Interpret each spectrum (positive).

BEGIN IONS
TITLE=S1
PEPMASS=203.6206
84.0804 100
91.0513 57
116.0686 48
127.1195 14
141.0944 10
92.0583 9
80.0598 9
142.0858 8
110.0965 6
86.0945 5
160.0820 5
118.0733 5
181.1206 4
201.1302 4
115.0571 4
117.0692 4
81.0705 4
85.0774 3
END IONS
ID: Not annotated. Eluted at 122 s.

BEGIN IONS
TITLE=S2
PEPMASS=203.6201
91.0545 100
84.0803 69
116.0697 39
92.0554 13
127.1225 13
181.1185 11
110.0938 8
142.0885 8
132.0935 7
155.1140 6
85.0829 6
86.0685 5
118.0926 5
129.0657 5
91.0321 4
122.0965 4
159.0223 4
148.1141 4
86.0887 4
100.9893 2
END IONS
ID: Unknown. Eluted at 123 s.

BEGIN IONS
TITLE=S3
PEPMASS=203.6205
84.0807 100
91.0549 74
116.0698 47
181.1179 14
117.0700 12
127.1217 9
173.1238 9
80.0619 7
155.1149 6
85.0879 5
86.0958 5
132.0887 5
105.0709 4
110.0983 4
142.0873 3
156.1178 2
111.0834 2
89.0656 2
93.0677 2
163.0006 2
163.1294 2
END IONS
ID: Unassigned. Eluted at 123 s.

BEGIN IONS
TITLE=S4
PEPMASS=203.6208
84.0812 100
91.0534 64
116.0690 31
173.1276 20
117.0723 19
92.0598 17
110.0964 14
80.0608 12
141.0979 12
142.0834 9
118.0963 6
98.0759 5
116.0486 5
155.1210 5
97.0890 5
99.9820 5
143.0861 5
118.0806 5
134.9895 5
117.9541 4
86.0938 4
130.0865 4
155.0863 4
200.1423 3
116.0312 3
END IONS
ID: Not annotated. Eluted at 124 s.

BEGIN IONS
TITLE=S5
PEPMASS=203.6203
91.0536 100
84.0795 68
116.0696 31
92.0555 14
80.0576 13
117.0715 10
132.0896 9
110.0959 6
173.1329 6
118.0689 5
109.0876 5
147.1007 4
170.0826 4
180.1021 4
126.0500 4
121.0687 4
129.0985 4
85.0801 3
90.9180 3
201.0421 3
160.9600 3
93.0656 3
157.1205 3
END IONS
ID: No confident match or formula. Eluted at 124 s.

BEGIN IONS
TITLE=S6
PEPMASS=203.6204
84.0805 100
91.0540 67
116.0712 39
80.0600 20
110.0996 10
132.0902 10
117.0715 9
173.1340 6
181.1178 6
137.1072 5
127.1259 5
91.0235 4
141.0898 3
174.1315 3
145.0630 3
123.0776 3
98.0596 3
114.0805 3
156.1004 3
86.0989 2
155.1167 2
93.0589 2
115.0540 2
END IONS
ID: Unknown. Eluted at 125 s.

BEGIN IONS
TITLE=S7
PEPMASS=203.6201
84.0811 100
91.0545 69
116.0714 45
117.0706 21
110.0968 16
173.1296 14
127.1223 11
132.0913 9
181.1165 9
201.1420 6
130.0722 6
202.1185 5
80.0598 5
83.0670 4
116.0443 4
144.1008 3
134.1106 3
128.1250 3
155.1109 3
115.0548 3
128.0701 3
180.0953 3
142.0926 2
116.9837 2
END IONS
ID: Unknown. Eluted at 126 s.

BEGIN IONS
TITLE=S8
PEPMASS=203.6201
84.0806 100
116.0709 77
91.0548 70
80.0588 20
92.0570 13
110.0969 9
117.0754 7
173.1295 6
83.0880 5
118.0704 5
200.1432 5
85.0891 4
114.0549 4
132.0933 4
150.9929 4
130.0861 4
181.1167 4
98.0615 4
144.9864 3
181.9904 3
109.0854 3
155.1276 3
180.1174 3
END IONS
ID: Unassigned. Eluted at 126 s.

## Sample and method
Organism or sample type: Homo sapiens
Instrument: maXis
Study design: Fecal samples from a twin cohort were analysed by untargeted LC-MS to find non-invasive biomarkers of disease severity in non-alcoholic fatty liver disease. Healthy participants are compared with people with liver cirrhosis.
Run details: material: feces; method: reverse phase C18, ESI positive, maXis II; extract: methanol-water (1:1); clinical group: liver cirrhosis
Dataset: twin study
